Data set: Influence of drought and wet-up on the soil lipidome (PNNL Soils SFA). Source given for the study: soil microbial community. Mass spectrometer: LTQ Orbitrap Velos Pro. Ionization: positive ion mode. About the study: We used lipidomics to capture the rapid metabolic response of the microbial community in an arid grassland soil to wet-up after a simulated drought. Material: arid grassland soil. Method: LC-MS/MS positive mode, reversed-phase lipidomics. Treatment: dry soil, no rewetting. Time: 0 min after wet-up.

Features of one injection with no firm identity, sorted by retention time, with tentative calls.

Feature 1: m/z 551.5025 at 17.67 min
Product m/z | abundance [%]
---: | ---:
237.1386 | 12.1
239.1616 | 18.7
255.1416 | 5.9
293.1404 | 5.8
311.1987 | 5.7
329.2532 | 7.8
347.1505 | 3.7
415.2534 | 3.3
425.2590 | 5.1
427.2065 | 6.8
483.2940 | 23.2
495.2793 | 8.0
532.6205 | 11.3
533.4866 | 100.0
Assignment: Composition C35H67O4+; not identified further. A better scan would help confirm this.

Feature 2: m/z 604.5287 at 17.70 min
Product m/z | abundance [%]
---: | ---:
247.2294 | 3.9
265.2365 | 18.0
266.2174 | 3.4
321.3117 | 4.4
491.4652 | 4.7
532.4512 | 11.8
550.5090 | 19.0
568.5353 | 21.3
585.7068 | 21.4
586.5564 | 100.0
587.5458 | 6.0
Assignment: Reads as inorganic or metal-containing ion. Confidence 0.65.

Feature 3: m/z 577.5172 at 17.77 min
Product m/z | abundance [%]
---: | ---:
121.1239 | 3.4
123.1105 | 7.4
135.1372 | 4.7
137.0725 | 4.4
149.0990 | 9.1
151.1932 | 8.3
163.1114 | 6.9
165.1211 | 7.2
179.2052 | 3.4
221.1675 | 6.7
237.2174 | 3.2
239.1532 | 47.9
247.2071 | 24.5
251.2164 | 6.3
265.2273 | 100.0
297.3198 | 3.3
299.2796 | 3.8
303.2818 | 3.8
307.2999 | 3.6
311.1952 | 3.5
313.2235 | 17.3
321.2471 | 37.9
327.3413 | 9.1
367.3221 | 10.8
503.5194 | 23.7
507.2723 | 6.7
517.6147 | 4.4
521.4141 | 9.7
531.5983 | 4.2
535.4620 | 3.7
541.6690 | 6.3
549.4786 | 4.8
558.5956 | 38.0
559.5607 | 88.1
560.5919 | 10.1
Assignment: Tentative composition C37H69O4+.

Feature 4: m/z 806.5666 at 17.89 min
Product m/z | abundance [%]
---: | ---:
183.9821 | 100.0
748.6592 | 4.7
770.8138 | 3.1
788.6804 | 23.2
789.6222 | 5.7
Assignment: Tentative composition C46H81NO8P+. Much of the strong signal is not assigned to this ion.

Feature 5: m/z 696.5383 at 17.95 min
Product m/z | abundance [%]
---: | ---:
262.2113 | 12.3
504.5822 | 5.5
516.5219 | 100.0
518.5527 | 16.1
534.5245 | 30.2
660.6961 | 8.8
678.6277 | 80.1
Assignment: Reads as inorganic or metal-containing ion. Confidence 0.80.

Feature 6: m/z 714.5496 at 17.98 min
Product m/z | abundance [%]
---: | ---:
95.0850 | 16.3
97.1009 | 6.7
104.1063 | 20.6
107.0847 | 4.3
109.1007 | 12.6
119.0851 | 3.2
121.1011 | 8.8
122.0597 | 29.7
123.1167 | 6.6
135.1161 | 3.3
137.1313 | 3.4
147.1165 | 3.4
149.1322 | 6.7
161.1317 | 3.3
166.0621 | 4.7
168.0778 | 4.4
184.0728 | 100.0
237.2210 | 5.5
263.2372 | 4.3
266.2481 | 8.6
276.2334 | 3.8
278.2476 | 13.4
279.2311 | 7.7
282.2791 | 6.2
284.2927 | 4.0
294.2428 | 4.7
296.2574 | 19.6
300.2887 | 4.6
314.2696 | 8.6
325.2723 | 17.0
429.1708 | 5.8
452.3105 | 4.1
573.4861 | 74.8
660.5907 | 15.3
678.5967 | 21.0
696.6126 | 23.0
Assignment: Fragments with one fitting formula: 149.1322 C11H17+, 123.1167 C9H15+, 122.0597 C7H8NO+, 121.1011 C9H13+, 109.1007 C8H13+, 104.1063 C5H14NO+, 97.1009 C7H13+, 95.0850 C7H11+. Often a marker: 104.1063 (choline); isomers are possible.

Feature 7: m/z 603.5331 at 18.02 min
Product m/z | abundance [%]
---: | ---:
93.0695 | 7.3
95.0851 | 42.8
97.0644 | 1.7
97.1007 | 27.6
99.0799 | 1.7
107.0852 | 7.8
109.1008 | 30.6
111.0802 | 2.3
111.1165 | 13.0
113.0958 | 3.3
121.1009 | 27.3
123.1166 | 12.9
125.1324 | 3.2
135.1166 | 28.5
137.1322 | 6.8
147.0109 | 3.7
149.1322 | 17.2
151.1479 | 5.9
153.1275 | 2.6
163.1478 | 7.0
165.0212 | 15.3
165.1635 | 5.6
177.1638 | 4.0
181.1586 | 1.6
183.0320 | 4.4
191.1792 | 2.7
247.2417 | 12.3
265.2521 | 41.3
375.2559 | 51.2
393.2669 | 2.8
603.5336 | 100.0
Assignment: Tentative composition C39H71O4+. Confidence 0.52.
Fragment ions: m/z 603.5336 C39H71O4+ (precursor); m/z 265.2521 C18H33O+; m/z 247.2417 C18H31+; m/z 191.1792 C14H23+; m/z 177.1638 C13H21+; m/z 165.1635 C12H21+; m/z 163.1478 C12H19+; m/z 153.1275 C10H17O+; m/z 151.1479 C11H19+; m/z 149.1322 C11H17+; m/z 137.1322 C10H17+; m/z 135.1166 C10H15+; m/z 125.1324 C9H17+; m/z 123.1166 C9H15+; m/z 121.1009 C9H13+; m/z 113.0958 C7H13O+; m/z 111.1165 C8H15+; m/z 111.0802 C7H11O+; m/z 109.1008 C8H13+; m/z 107.0852 C8H11+; m/z 97.1007 C7H13+; m/z 95.0851 C7H11+; m/z 93.0695 C7H9+

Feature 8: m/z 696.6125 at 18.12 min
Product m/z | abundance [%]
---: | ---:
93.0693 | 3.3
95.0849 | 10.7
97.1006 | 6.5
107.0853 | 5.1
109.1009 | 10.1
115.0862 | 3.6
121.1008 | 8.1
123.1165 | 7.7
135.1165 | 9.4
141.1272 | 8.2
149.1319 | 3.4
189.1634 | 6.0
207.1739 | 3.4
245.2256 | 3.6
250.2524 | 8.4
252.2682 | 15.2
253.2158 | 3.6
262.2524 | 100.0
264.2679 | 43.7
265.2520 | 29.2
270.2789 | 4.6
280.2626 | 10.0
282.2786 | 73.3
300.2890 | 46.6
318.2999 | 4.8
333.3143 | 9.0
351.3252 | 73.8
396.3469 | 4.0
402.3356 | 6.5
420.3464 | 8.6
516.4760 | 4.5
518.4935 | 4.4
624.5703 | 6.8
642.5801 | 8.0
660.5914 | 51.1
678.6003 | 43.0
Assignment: Tentatively the lipid Cer 42:2;O5 (C42H81NO6, [M+H]+). Confidence 0.71.
Fragment ions: m/z 678.6003 C42H80NO5+ (H2O lost); m/z 660.5914 C42H78NO4+ (2 H2O lost); m/z 642.5801 C42H76NO3+ (3 H2O lost); m/z 624.5703 C42H74NO2+ (H8O4 lost); m/z 518.4935 C34H64NO2+; m/z 396.3469 C24H46NO3+; m/z 351.3252 C23H43O2+; m/z 333.3143 C23H41O+; m/z 318.2999 C18H40NO3+; m/z 300.2890 C18H38NO2+; m/z 282.2786 C18H36NO+; m/z 280.2626 C18H34NO+; m/z 270.2789 C17H36NO+; m/z 265.2520 C18H33O+; m/z 264.2679 C18H34N+; m/z 262.2524 C18H32N+; m/z 252.2682 C17H34N+; m/z 250.2524 C17H32N+; m/z 189.1634 C14H21+; m/z 141.1272 C9H17O+; m/z 135.1165 C10H15+; m/z 123.1165 C9H15+; m/z 121.1008 C9H13+; m/z 109.1009 C8H13+; m/z 107.0853 C8H11+; m/z 97.1006 C7H13+; m/z 95.0849 C7H11+

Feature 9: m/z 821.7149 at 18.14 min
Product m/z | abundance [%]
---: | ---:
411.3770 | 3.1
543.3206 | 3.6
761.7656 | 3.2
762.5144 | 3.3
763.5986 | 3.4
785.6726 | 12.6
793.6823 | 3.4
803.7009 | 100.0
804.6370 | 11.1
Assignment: Tentative composition C58H93O2+. This ion alone may not settle the call.

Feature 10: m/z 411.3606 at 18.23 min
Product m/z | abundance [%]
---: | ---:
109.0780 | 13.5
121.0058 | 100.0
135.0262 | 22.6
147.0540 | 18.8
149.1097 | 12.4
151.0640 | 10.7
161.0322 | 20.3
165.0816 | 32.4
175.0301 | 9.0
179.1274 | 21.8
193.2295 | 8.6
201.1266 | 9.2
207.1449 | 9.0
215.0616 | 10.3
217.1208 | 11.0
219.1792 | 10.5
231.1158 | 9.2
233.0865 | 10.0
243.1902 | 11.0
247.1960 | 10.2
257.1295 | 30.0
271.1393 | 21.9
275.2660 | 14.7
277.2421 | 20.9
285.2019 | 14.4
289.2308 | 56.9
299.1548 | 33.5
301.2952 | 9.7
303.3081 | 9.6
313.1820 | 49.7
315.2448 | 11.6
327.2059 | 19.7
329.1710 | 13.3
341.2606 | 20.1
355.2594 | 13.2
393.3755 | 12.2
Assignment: Composition C29H47O+; not identified further. A better scan would help confirm this. Much of the strong signal is not assigned to this ion.

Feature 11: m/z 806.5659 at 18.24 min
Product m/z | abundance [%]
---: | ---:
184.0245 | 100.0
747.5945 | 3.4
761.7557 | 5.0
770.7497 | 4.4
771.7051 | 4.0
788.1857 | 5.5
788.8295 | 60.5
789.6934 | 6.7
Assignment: Ion C46H81NO8P+, likely [M+H]+ of C46H80NO8P; structure open. Confidence 0.71.
Fragment ions: m/z 184.0245 C7H6NO5+

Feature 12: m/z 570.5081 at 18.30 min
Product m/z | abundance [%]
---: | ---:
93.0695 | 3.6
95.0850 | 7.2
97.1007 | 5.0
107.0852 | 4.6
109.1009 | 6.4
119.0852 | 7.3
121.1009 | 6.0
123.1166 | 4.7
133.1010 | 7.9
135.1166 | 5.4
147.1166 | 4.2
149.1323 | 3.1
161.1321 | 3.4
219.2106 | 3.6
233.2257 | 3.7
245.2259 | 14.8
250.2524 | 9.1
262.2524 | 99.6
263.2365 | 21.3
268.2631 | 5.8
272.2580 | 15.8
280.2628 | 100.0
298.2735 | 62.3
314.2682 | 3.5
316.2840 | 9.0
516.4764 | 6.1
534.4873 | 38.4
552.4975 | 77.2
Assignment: Ion C34H68NO5+, likely [M+H]+ of C34H67NO5; structure open. Confidence 0.97.
Fragment ions: m/z 552.4975 C34H66NO4+ (H2O lost); m/z 534.4873 C34H64NO3+ (2 H2O lost); m/z 516.4764 C34H62NO2+ (3 H2O lost); m/z 316.2840 C18H38NO3+; m/z 298.2735 C18H36NO2+; m/z 280.2628 C18H34NO+; m/z 272.2580 C16H34NO2+; m/z 268.2631 C17H34NO+; m/z 263.2365 C18H31O+; m/z 262.2524 C18H32N+; m/z 250.2524 C17H32N+; m/z 245.2259 C18H29+; m/z 147.1166 C11H15+; m/z 135.1166 C10H15+; m/z 133.1010 C10H13+; m/z 123.1166 C9H15+; m/z 121.1009 C9H13+; m/z 119.0852 C9H11+; m/z 109.1009 C8H13+; m/z 107.0852 C8H11+; m/z 97.1007 C7H13+; m/z 95.0850 C7H11+

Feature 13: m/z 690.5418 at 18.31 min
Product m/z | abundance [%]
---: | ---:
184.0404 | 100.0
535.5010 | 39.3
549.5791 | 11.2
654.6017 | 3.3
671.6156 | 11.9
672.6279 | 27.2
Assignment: Tentative composition C38H77NO7P+. A better scan would help confirm this.

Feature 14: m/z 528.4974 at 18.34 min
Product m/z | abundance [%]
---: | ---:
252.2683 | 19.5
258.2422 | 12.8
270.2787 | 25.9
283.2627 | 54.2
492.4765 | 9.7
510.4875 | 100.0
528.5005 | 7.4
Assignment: Tentatively the lipid Cer 32:0;O3 (C32H65NO4, [M+H]+). Confidence 0.62.
Fragment ions: m/z 528.5005 C32H66NO4+ (precursor); m/z 510.4875 C32H64NO3+ (H2O lost); m/z 492.4765 C32H62NO2+ (2 H2O lost); m/z 283.2627 C18H35O2+; m/z 270.2787 C17H36NO+; m/z 258.2422 C15H32NO2+; m/z 252.2683 C17H34N+

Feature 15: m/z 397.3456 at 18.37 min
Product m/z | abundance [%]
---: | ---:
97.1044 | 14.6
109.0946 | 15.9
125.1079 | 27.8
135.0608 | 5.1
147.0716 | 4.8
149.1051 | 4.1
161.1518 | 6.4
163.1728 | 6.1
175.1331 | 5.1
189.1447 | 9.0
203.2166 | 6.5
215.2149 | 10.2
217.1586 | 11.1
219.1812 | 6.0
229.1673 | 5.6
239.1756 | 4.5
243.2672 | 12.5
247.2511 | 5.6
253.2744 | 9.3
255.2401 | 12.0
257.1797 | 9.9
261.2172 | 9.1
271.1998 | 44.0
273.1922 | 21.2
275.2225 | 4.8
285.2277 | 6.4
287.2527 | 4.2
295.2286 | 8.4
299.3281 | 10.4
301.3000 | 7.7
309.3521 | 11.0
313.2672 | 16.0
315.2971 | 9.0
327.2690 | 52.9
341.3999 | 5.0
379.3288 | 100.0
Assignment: Tentative composition C28H45O+. Much of the strong signal is not assigned to this ion.
